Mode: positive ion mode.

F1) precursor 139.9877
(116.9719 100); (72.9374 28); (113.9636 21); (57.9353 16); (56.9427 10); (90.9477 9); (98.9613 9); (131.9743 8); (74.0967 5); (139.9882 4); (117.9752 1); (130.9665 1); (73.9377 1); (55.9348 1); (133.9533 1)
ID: Likely inorganic or metal-containing ion. RT = 156 s

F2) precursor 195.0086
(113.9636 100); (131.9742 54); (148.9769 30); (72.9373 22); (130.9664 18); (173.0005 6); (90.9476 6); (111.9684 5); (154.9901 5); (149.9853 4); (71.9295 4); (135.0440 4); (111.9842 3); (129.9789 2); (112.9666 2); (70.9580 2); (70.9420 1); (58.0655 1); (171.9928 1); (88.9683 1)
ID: Likely inorganic or metal-containing ion. RT = 159 s

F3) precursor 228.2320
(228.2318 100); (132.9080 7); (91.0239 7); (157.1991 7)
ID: Tentative composition C14H30NO+. RT = 161 s

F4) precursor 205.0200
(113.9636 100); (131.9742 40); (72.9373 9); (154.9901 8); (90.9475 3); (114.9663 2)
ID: Likely inorganic or metal-containing ion. RT = 163 s

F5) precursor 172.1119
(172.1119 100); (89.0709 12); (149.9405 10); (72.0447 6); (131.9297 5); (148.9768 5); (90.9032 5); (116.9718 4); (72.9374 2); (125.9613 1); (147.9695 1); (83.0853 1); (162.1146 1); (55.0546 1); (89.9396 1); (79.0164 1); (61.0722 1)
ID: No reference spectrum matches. No formula scored well. RT = 172 s

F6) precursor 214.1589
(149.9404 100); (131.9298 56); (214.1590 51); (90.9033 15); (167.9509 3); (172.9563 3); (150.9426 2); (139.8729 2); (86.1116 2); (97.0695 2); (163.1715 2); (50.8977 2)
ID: Likely inorganic or metal-containing ion. RT = 174 s

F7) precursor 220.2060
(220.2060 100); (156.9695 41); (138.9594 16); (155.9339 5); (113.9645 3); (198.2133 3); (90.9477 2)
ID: Likely inorganic or metal-containing ion. RT = 182 s

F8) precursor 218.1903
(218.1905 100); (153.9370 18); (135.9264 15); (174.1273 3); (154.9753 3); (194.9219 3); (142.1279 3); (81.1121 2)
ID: Tentative composition C15H24N+. This scan alone may not settle the call. RT = 182 s

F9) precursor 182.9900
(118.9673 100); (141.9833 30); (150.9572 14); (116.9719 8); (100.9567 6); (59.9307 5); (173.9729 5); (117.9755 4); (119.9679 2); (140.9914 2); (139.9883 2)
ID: Likely inorganic or metal-containing ion. RT = 185 s

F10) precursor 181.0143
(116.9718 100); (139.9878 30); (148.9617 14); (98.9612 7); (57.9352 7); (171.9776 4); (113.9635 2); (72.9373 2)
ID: Likely inorganic or metal-containing ion. RT = 192 s

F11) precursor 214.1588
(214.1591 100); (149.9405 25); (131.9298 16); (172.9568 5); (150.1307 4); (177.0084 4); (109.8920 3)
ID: Likely inorganic or metal-containing ion. RT = 206 s

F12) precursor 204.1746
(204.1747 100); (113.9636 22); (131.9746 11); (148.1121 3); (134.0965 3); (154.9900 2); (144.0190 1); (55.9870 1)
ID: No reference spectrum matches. No formula scored well. Precursor loses C4H8 to 148.1121. RT = 207 s

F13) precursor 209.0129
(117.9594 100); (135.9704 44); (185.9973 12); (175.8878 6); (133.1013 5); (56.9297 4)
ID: Likely inorganic or metal-containing ion. RT = 240 s

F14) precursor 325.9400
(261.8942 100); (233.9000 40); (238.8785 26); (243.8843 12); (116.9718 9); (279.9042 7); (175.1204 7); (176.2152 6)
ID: Likely inorganic or metal-containing ion. RT = 260 s

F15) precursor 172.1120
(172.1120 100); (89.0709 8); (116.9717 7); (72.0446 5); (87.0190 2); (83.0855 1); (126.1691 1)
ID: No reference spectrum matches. No formula scored well. RT = 266 s

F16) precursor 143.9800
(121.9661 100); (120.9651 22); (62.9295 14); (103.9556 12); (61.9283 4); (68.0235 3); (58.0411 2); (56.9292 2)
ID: Likely inorganic or metal-containing ion. RT = 312 s

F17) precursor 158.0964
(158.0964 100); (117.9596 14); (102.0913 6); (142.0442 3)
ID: Tentative composition C11H12N+. RT = 340 s

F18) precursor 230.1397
(230.1404 100) = C12H16N5+ precursor; (148.0867 22) = C8H10N3+ loss of C4H6N2; (188.1188 2) = C11H14N3+ loss of CH2N2; (108.9972 1); (107.0600 1) = C6H7N2+ loss of C6H9N3
ID: C12H16N5+; most likely C12H15N5 as [M+H]+. No structure assigned. RT = 343 s

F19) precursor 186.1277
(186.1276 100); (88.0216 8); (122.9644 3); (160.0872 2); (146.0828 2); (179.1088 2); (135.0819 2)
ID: Likely inorganic or metal-containing ion. This scan alone may not settle the call. RT = 345 s

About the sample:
Instrument: Q Exactive
Sample: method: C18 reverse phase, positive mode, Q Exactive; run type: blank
Data set: CMI - SEED - Cecum Metabolomics
